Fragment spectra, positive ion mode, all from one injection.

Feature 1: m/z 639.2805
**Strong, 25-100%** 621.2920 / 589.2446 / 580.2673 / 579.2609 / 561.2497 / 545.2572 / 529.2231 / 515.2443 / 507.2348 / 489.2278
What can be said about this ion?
Ion formula probably C36H39N4O7+. Estimated probability 0.57. RT 1214 s.
Annotated peaks: m/z 589.2446 C35H33N4O5+ (loss of CH6O2) | m/z 579.2609 C34H35N4O5+ (loss of C2H4O2) | m/z 561.2497 C34H33N4O4+ (loss of C2H6O3) | m/z 515.2443 C33H31N4O2+ | m/z 507.2348 C28H33N3O6+•

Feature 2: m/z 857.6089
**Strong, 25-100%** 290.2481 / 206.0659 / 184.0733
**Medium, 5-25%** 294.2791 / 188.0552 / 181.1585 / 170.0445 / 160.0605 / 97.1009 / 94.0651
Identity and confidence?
Small ions: 170.0445 C7H8NO4+, 160.0605 C6H10NO4+, 97.1009 C7H13+, 94.0651 C6H8N+. RT 1263 s.

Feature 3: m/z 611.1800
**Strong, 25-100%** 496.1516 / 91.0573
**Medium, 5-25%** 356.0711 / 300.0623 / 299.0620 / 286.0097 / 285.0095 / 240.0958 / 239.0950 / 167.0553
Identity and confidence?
Candidate ion formulas, none certain: C29H31N4O9S+ (score 0.10, explains 85%). RT 1357 s.

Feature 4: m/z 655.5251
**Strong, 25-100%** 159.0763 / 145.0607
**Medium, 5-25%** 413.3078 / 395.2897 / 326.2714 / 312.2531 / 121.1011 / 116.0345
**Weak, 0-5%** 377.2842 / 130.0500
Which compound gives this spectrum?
Likely formula C37H70N2O7 ([M+H]+, ion C37H71N2O7+). Class: Carboxylic acids and derivatives. Estimated probability 0.96. RT 1422 s.
Annotated peaks: m/z 395.2897 C22H39N2O4+ | m/z 312.2531 C18H34NO3+ | m/z 159.0763 C6H11N2O3+ | m/z 145.0607 C5H9N2O3+ | m/z 130.0500 C5H8NO3+ | m/z 121.1011 C9H13+ | m/z 116.0345 C4H6NO3+
Structure candidates for C37H70N2O7 [M+H]+, most likely first: CC(C)CCCCCCCCCCCC(=O)OC(CCCCCCCCCCCC(C)C)CC(=O)NCC(=O)NC(CO)C(=O)O: 0.30 | NAGlySer 15:0/17:0, CCCCCCCCCCCCCCC(=O)OC(CCCCCCCC)CCCCCCCC(=O)NCC(=O)NC(CO)C(=O)O: 0.13 | not listed: 0.57

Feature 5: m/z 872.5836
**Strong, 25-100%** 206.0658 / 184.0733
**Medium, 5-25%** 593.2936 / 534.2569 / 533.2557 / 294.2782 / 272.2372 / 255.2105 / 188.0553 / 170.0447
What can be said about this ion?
Small ions: 170.0447 C7H8NO4+. RT 1215 s.

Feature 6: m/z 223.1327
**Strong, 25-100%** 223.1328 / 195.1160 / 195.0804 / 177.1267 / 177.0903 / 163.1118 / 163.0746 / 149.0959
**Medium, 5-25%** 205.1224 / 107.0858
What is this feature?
Likely formula C13H18O3 ([M+H]+, ion C13H19O3+). Estimated probability 0.85. RT 1512 s.
Annotated peaks: m/z 223.1328 precursor | m/z 205.1224 C13H17O2+ (loss of H2O) | m/z 177.1267 C12H17O+ (loss of CH2O2) | m/z 177.0903 C11H13O2+ (loss of C2H6O) | m/z 163.1118 C11H15O+ (loss of C2H4O2) | m/z 163.0746 C10H11O2+ (loss of C3H8O) | m/z 149.0959 C10H13O+ (loss of C3H6O2) | m/z 107.0858 C8H11+

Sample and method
Source given for the study: environmental samples
Instrument: Q Exactive
Preparation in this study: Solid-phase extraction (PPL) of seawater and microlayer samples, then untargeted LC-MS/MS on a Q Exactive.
Sample metadata: extract: solid-phase extraction (PPL); setting: seaspray mesocosm; material: total organic matter
Dataset: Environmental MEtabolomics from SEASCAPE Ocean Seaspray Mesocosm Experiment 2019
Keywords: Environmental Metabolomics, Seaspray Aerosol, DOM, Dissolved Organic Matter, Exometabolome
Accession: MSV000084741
